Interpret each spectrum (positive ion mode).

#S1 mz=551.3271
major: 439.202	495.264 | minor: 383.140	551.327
C34H48O4P+; most likely C34H47O4P as [M+H]+. No structure assigned. Confidence 0.75. RT = 21.5 min.
Ranked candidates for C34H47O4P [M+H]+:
bis(2,4-ditert-butylphenyl) phenyl phosphate, CC(C)(C)c1ccc(OP(=O)(Oc2ccccc2)Oc2ccc(C(C)(C)C)cc2C(C)(C)C)c(C(C)(C)C)c1 (0.28)
CC(C)(C)c1ccc(OP(=O)(Oc2ccc(C(C)(C)C)cc2)Oc2ccc(C(C)(C)C)cc2C(C)(C)C)cc1 (in silico) (0.03)
not listed (0.69)
Peaks:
551.327: C34H48O4P+ (precursor)
495.264: C30H40O4P+ (loss of C4H8)
439.202: C26H32O4P+
383.140: C22H24O4P+

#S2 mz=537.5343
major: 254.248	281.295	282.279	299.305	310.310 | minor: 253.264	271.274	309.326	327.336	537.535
Tentatively N-[2-(hexadecanoylamino)ethyl]hexadecanamide, CCCCCCCCCCCCCCCC(=O)NCCNC(=O)CCCCCCCCCCCCCCC or a related isomer (C34H68N2O2, [M+H]+). Class: Fatty Acyls. Confidence 0.57. RT = 21.8 min.
Ranked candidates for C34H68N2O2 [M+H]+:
N-[2-(hexadecanoylamino)ethyl]hexadecanamide, CCCCCCCCCCCCCCCC(=O)NCCNC(=O)CCCCCCCCCCCCCCC (0.57)
CCCCCCCCCCCCCCCCCC(=O)NCCNC(=O)CCCCCCCCCCCCC (in silico) (0.04)
not listed (0.39)
Peaks:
537.535: C34H69N2O2+ (precursor)
327.336: C20H43N2O+
310.310: C20H40NO+
309.326: C20H41N2+
299.305: C18H39N2O+
282.279: C18H36NO+
281.295: C18H37N2+
271.274: C16H35N2O+
254.248: C16H32NO+
253.264: C16H33N2+

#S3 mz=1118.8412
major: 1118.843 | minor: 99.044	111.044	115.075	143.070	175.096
Fragments with one fitting formula: 143.070 C7H11O3+, 115.075 C6H11O2+, 111.044 C6H7O2+, 99.044 C5H7O2+. RT = 21.3 min

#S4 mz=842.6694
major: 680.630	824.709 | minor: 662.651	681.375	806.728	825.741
C48H92NO10+; most likely C48H91NO10 as [M+H]+. No structure assigned. A better scan would help confirm this. Confidence 0.74. RT = 21.4 min.
Peaks:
680.630: C46H82NO2+

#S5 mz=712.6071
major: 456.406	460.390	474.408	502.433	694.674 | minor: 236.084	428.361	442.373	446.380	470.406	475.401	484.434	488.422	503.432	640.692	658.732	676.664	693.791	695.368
Ion formula C42H82NO7+; adduct and structure open. A better scan would help confirm this. Much of the strong signal is not assigned to this ion. RT = 21.3 min

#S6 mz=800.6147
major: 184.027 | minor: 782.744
Ion formula probably C45H87NO8P+. A better scan would help confirm this. RT = 21.8 min

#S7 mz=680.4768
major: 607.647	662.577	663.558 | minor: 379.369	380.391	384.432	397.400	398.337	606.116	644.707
Ion formula probably C42H67NO4P+. Another ion of the same compound would help confirm this. Much of the strong signal is not assigned to this ion. RT = 21.5 min

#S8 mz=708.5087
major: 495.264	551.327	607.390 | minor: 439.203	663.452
Formula candidates: C44H71NO4P+ (100% of fragment height). RT = 21.6 min

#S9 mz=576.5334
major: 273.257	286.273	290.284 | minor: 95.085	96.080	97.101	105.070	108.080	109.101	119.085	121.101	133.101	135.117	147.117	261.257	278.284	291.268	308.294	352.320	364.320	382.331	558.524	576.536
Probably Cer 37:3;O2, C37H69NO3, as [M+H]+. Confidence 0.86. RT = 21.2 min.
Peaks:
576.536: C37H70NO3+ (precursor)
558.524: C37H68NO2+ (loss of H2O)
382.331: C23H44NO3+
308.294: C20H38NO+
290.284: C20H36N+
286.273: C17H36NO2+
273.257: C20H33+
147.117: C11H15+
133.101: C10H13+
96.080: C6H10N+

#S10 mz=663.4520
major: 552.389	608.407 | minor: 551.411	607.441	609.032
Ion formula C42H64O4P+; adduct and structure open. A better scan would help confirm this. Much of the strong signal is not assigned to this ion. RT = 21.8 min

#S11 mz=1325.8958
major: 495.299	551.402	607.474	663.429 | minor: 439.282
Ion formula probably C84H127O8P2+. Another ion of the same compound would help confirm this. Much of the strong signal is not assigned to this ion. RT = 21.5 min

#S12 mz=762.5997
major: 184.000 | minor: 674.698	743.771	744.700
Ion formula probably C42H85NO8P+. Class: Glycerophospholipids. Confidence 0.90. RT = 21.8 min.
Peaks:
184.000: C3H7NO6P+

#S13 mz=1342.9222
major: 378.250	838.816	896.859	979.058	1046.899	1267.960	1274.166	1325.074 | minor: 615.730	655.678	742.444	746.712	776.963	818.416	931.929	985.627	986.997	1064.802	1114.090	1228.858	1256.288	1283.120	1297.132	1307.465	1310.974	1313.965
Ion formula C84H130NO8P2+; adduct and structure open. Another ion of the same compound would help confirm this. RT = 21.8 min

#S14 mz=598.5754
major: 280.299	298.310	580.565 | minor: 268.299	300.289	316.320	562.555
Tentatively the lipid Cer 37:0;O3 (C37H75NO4, [M+H]+). Confidence 0.60. RT = 21.9 min.
Peaks:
580.565: C37H74NO3+ (loss of H2O)
562.555: C37H72NO2+ (loss of 2 H2O)
300.289: C18H38NO2+
298.310: C19H40NO+
280.299: C19H38N+

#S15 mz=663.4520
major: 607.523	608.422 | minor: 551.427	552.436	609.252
Ion formula probably C42H64O4P+. A better scan would help confirm this. RT = 21.3 min

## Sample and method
Source given for the study: soil microbial community
Acquired on: LTQ Orbitrap Velos Pro
Time: 90 min after wet-up
Material: arid grassland soil
Treatment: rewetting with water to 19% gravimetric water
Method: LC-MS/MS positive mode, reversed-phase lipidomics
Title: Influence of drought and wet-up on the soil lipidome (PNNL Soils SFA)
Tags: soil lipidomics, drought, wet-up
MassIVE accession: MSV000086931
